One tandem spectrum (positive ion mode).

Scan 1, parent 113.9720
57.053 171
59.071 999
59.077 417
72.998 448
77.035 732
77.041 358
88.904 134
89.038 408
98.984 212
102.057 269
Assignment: Likely inorganic or metal-containing ion. This scan alone may not settle the call. Elutes at 4.2 min.

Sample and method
Sample origin: Camellia sinensis
Study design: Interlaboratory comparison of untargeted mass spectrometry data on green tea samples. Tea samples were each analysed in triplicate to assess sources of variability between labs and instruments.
Material: green tea
Project: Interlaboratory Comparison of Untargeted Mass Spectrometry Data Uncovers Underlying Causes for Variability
